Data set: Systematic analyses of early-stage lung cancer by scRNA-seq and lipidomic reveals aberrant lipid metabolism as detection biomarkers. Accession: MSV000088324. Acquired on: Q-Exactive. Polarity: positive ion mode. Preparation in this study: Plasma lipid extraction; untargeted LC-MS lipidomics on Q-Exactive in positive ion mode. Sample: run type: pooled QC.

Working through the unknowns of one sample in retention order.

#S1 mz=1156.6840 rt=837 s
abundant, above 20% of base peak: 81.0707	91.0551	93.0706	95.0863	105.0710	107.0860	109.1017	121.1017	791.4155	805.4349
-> Low-mass fragments fit 121.1017 C9H13+, 109.1017 C8H13+, 107.0860 C8H11+, 105.0710 C8H9+, 95.0863 C7H11+, 93.0706 C7H9+, 91.0551 C7H7+, 81.0707 C6H9+. Possible markers: 91.0551 (benzyl or tropylium). No confident formula. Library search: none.

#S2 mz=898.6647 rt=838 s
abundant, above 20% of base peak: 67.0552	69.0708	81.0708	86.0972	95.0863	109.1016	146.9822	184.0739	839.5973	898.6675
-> Losses from the precursor: C3H9N to 839.5973. Low-mass fragments fit 109.1016 C8H13+, 95.0863 C7H11+, 86.0972 C5H12N+, 81.0708 C6H9+, 69.0708 C5H9+, 67.0552 C5H7+. No confident formula. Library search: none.

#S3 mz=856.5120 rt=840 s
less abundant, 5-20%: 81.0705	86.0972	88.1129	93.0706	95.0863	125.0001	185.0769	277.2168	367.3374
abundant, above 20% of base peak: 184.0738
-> Low-mass fragments fit 95.0863 C7H11+, 93.0706 C7H9+, 88.1129 C5H14N+, 86.0972 C5H12N+, 81.0705 C6H9+. No confident formula. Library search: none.

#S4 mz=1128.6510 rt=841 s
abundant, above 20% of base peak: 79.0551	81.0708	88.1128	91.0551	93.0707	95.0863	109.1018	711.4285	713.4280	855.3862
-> Low-mass fragments fit 109.1018 C8H13+, 95.0863 C7H11+, 93.0707 C7H9+, 91.0551 C7H7+, 88.1128 C5H14N+, 81.0708 C6H9+, 79.0551 C6H7+. Possible markers: 91.0551 (benzyl or tropylium). No confident formula. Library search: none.

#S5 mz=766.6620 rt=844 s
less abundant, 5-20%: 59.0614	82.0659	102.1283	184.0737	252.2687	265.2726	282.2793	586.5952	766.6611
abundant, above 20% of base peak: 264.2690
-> Probably HexCer 40:1;O2, C46H89NO8, as [M+H-H2O]+.
Peak formulas, by exact mass: 82.0659 C5H8N+ | 102.1283 C6H16N+ | 252.2687 C17H34N+ | 264.2690 C18H34N+ | 282.2793 C18H36NO+ | 586.5952 C40H76NO+ | 766.6611 precursor

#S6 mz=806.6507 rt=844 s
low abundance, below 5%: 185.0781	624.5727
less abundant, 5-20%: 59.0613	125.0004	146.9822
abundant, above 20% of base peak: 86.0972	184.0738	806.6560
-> Low-mass fragments fit 86.0972 C5H12N+, 59.0613 C2H7N2+. No confident formula. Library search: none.

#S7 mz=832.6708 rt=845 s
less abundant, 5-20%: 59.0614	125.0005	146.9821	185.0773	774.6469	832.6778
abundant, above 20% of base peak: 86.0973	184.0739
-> Low-mass fragments fit 86.0973 C5H12N+, 59.0614 C2H7N2+. No confident formula. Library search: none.

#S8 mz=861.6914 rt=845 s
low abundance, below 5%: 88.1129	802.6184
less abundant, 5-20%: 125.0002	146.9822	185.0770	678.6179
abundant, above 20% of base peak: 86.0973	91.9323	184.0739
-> Tentatively the lipid SM 46:6;O2 (C51H93N2O6P, [M+H]+).
Peak formulas, by exact mass: 86.0973 C5H12N+ | 88.1129 C5H14N+ | 802.6184 C48H85NO6P+ (C3H9N lost)

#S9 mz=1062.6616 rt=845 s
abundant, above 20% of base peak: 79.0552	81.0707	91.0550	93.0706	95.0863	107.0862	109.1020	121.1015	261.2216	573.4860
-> Low-mass fragments fit 121.1015 C9H13+, 109.1020 C8H13+, 107.0862 C8H11+, 95.0863 C7H11+, 93.0706 C7H9+, 91.0550 C7H7+, 81.0707 C6H9+, 79.0552 C6H7+. Possible markers: 91.0550 (benzyl or tropylium). No confident formula. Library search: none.

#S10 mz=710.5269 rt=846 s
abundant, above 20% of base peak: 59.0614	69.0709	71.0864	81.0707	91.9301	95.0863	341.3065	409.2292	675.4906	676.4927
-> Losses from the precursor: H2O + NH3 to 675.4906. Low-mass fragments fit 95.0863 C7H11+, 81.0707 C6H9+, 71.0864 C5H11+, 69.0709 C5H9+, 59.0614 C2H7N2+. No confident formula. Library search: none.

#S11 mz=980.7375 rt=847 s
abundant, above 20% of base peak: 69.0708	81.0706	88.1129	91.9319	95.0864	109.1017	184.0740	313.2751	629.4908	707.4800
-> Low-mass fragments fit 109.1017 C8H13+, 95.0864 C7H11+, 88.1129 C5H14N+, 81.0706 C6H9+, 69.0708 C5H9+. No confident formula. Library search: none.

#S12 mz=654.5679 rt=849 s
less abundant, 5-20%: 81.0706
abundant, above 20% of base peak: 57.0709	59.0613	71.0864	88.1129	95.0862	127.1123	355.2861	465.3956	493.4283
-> Composition C39H76NO6+; not identified further.
Peak formulas, by exact mass: 57.0709 C4H9+ | 71.0864 C5H11+ | 81.0706 C6H9+ | 95.0862 C7H11+ | 127.1123 C8H15O+ | 355.2861 C21H39O4+ | 465.3956 C29H53O4+ | 493.4283 C31H57O4+

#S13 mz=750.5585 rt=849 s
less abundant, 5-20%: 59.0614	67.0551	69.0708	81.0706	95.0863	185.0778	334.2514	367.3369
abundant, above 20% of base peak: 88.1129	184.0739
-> Tentative composition C40H81NO9P+. This scan alone may not settle the call.
Peak formulas, by exact mass: 67.0551 C5H7+ | 69.0708 C5H9+ | 81.0706 C6H9+ | 88.1129 C5H14N+ | 95.0863 C7H11+ | 334.2514 C17H37NO3P+ | 367.3369 C27H43+

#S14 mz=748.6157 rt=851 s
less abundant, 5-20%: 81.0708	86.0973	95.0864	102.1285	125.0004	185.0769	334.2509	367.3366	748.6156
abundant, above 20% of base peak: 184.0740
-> Tentative composition C42H87NO7P+. This scan alone may not settle the call.
Peak formulas, by exact mass: 81.0708 C6H9+ | 86.0973 C5H12N+ | 95.0864 C7H11+ | 102.1285 C6H16N+ | 125.0004 C2H6O4P+ | 334.2509 C17H37NO3P+ | 367.3366 C27H43+

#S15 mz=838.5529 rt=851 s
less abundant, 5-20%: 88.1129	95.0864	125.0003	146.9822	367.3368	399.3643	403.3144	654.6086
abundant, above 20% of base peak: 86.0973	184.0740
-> Low-mass fragments fit 95.0864 C7H11+, 88.1129 C5H14N+, 86.0973 C5H12N+. No confident formula. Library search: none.

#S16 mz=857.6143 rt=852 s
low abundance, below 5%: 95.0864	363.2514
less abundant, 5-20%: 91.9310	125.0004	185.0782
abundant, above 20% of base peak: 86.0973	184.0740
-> Tentative composition C50H86N2O7P+. This ion alone may not settle the call.
Peak formulas, by exact mass: 86.0973 C5H12N+ | 95.0864 C7H11+ | 125.0004 C2H6O4P+

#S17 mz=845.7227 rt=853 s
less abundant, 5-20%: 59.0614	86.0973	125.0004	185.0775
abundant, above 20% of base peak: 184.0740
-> Low-mass fragments fit 86.0973 C5H12N+, 59.0614 C2H7N2+. No confident formula. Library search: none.

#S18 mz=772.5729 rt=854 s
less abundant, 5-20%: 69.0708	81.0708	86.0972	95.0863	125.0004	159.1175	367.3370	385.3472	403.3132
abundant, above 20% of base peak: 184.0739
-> Low-mass fragments fit 159.1175 C12H15+, 95.0863 C7H11+, 86.0972 C5H12N+, 81.0708 C6H9+, 69.0708 C5H9+. No confident formula. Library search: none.

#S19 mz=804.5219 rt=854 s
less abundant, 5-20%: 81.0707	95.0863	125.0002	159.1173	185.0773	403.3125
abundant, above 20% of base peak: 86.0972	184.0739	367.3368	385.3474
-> Low-mass fragments fit 159.1173 C12H15+, 95.0863 C7H11+, 86.0972 C5H12N+, 81.0707 C6H9+. No confident formula. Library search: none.

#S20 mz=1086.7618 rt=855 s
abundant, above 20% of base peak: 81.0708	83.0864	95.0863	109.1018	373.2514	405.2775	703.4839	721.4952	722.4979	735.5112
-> Low-mass fragments fit 109.1018 C8H13+, 95.0863 C7H11+, 83.0864 C6H11+, 81.0708 C6H9+. No confident formula. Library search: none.

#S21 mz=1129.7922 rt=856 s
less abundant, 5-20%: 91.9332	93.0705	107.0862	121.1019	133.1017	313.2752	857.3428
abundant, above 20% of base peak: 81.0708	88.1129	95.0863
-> Low-mass fragments fit 133.1017 C10H13+, 121.1019 C9H13+, 107.0862 C8H11+, 95.0863 C7H11+, 93.0705 C7H9+, 88.1129 C5H14N+, 81.0708 C6H9+. No confident formula. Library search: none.

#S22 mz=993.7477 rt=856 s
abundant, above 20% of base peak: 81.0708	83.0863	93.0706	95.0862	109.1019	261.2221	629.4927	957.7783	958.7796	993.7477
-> Losses from the precursor: HCl to 957.7783. Low-mass fragments fit 109.1019 C8H13+, 95.0862 C7H11+, 93.0706 C7H9+, 83.0863 C6H11+, 81.0708 C6H9+. No confident formula. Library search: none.

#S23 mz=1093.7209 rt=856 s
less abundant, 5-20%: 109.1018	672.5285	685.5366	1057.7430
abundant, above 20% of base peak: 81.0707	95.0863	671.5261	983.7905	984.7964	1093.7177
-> Low-mass fragments fit 109.1018 C8H13+, 95.0863 C7H11+, 81.0707 C6H9+. No confident formula. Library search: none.

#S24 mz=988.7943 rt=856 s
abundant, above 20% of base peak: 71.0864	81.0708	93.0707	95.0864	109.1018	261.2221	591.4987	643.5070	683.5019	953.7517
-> Low-mass fragments fit 109.1018 C8H13+, 95.0864 C7H11+, 93.0707 C7H9+, 81.0708 C6H9+, 71.0864 C5H11+. No confident formula. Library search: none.

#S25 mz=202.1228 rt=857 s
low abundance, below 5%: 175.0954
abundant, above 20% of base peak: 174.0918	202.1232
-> Tentatively 6-ethoxy-2,4-dimethylquinoline, CCOc1ccc2nc(C)cc(C)c2c1 (C13H15NO, [M+H]+).
Peak formulas, by exact mass: 174.0918 C11H12NO+ (C2H4 lost) | 202.1232 precursor
Ranked candidates for C13H15NO [M+H]+: 6-ethoxy-2,4-dimethylquinoline, CCOc1ccc2nc(C)cc(C)c2c1: 0.66 | none of these: 0.34

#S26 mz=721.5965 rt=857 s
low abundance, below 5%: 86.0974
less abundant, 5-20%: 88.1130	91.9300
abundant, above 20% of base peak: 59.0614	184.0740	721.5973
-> Composition C42H82NaO7+; not identified further. This ion alone may not settle the call.

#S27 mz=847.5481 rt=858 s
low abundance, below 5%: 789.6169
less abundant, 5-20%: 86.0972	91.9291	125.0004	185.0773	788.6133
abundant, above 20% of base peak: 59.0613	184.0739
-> Low-mass fragments fit 86.0972 C5H12N+, 59.0613 C2H7N2+. No confident formula. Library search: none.

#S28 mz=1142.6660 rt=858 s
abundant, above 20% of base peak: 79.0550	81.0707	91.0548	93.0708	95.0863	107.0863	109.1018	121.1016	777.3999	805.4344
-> Low-mass fragments fit 121.1016 C9H13+, 109.1018 C8H13+, 107.0863 C8H11+, 95.0863 C7H11+, 93.0708 C7H9+, 91.0548 C7H7+, 81.0707 C6H9+, 79.0550 C6H7+. Possible markers: 91.0548 (benzyl or tropylium). No confident formula. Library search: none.

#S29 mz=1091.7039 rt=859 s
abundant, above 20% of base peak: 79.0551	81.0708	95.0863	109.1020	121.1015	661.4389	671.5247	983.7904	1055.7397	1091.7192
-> Low-mass fragments fit 121.1015 C9H13+, 109.1020 C8H13+, 95.0863 C7H11+, 81.0708 C6H9+, 79.0551 C6H7+. No confident formula. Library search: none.

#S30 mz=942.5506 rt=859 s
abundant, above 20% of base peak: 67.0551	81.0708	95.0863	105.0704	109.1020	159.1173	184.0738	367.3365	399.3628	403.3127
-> Low-mass fragments fit 109.1020 C8H13+, 105.0704 C8H9+, 95.0863 C7H11+, 81.0708 C6H9+, 67.0551 C5H7+. No confident formula. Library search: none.

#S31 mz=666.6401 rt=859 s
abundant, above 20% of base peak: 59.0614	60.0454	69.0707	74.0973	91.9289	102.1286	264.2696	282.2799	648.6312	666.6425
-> Probably Cer 42:1;O3, C42H83NO4, as [M+H]+.
Peak formulas, by exact mass: 60.0454 C2H6NO+ | 69.0707 C5H9+ | 74.0973 C4H12N+ | 102.1286 C6H16N+ | 264.2696 C18H34N+ | 282.2799 C18H36NO+ | 648.6312 C42H82NO3+ (H2O lost) | 666.6425 precursor

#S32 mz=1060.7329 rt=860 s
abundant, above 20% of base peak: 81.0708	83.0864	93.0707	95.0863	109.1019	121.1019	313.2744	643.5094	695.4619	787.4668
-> Low-mass fragments fit 121.1019 C9H13+, 109.1019 C8H13+, 95.0863 C7H11+, 93.0707 C7H9+, 83.0864 C6H11+, 81.0708 C6H9+. No confident formula. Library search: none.

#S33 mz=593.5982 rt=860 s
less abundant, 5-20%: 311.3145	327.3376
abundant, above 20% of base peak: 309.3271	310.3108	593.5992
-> [M+H]+ of C38H76N2O2; probably CCCCCCCCCCCCCCCCCC(=O)NCCNC(=O)CCCCCCCCCCCCCCCCC or a near isomer.
Peak formulas, by exact mass: 309.3271 C20H41N2+ | 310.3108 C20H40NO+ | 327.3376 C20H43N2O+ | 593.5992 precursor
Ranked candidates for C38H76N2O2 [M+H]+: CCCCCCCCCCCCCCCCCC(=O)NCCNC(=O)CCCCCCCCCCCCCCCCC: 0.75 | none of these: 0.25

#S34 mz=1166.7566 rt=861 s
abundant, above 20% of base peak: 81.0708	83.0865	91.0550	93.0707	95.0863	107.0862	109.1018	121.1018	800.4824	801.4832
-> Low-mass fragments fit 121.1018 C9H13+, 109.1018 C8H13+, 107.0862 C8H11+, 95.0863 C7H11+, 93.0707 C7H9+, 91.0550 C7H7+, 83.0865 C6H11+, 81.0708 C6H9+. Possible markers: 91.0550 (benzyl or tropylium). No confident formula. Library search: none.
